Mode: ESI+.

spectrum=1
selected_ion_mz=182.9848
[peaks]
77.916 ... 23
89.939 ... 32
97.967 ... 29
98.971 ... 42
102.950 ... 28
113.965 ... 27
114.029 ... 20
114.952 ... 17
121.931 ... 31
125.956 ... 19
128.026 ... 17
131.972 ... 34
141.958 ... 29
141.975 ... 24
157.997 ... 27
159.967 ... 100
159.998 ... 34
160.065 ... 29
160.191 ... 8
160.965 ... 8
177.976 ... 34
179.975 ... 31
Reads as inorganic or metal-containing ion. A better scan would help confirm this. tR 1.6 min.

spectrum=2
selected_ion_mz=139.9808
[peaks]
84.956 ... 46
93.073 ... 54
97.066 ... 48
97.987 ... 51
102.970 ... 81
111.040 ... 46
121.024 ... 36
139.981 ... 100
Reads as inorganic or metal-containing ion. A better scan would help confirm this. tR 1.7 min.

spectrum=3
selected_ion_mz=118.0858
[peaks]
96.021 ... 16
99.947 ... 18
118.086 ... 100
Ion formula probably C5H12NO2+. A better scan would help confirm this. tR 1.5 min.

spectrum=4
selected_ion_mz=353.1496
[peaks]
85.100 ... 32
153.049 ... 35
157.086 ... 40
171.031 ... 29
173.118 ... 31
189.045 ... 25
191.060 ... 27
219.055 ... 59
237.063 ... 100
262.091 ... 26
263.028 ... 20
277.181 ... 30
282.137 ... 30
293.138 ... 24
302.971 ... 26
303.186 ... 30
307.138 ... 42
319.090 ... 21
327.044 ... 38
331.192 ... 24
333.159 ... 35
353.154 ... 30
Ion formula probably C20H21N2O4+. A better scan would help confirm this. Much of the strong signal is not assigned to this ion. tR 1.1 min.

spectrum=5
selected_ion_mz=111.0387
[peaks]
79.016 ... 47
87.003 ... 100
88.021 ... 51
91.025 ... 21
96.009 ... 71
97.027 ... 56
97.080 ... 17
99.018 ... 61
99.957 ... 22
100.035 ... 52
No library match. No confident formula. tR 1.7 min.

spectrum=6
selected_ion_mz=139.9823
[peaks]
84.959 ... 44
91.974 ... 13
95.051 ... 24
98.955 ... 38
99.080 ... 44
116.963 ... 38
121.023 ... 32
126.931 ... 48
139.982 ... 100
Reads as inorganic or metal-containing ion. A better scan would help confirm this. tR 1.6 min.

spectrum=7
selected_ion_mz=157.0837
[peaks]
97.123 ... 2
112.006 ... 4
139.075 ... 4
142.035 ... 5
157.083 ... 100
Ion formula probably C6H14NaO3+. Another ion of the same compound would help confirm this. tR 0.9 min.

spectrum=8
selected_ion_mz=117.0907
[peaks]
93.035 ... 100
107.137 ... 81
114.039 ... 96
Ion formula probably C6H13O2+. Much of the strong signal is not assigned to this ion. tR 1.1 min.

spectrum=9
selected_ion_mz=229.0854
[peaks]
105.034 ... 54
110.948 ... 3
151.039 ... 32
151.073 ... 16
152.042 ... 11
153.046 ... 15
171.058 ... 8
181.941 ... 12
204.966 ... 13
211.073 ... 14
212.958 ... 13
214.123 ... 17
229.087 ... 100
Likely formula C14H12O3 ([M+H]+, ion C14H13O3+). tR 0.9 min.

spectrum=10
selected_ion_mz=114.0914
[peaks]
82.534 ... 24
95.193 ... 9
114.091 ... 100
The ion is C6H12NO+. A better scan would help confirm this. tR 1.1 min.

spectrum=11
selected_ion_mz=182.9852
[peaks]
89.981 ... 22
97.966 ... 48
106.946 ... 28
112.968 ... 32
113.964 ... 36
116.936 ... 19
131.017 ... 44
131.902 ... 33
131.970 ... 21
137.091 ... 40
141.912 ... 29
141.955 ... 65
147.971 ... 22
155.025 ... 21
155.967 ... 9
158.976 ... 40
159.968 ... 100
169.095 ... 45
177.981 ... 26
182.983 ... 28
Reads as inorganic or metal-containing ion. A better scan would help confirm this. tR 1.0 min.

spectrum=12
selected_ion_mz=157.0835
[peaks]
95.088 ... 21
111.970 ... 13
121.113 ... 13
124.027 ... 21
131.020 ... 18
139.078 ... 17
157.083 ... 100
Ion formula probably C6H14NaO3+. Another ion of the same compound would help confirm this. Much of the strong signal is not assigned to this ion. tR 1.6 min.

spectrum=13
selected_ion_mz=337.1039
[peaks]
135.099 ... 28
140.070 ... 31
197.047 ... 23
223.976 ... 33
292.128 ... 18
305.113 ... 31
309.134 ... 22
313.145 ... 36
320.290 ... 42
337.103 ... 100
Ion formula probably C18H18NaO5+. Another ion of the same compound would help confirm this. Much of the strong signal is not assigned to this ion. tR 1.1 min.

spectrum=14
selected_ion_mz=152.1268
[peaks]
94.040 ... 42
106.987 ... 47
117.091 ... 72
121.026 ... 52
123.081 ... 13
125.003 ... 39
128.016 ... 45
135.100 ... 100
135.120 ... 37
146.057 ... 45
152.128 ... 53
Ion formula probably C6H18NO3+. A better scan would help confirm this. Much of the strong signal is not assigned to this ion. tR 1.5 min.

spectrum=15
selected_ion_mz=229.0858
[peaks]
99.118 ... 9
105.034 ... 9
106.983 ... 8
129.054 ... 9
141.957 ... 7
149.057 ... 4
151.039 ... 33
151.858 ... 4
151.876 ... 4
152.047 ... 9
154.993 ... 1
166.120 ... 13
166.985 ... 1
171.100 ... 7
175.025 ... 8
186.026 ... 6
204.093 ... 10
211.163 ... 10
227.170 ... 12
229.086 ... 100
Likely formula C14H12O3 ([M+H]+, ion C14H13O3+). tR 1.4 min.

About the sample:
Organism listed for the study: Homo sapiens
Mass spectrometer: maXis
This injection: material: personal beauty product; method: UPLC-Q-TOF maXis positive mode
Data set: Personal Beauty products used during T0 and T7-T9
Accession: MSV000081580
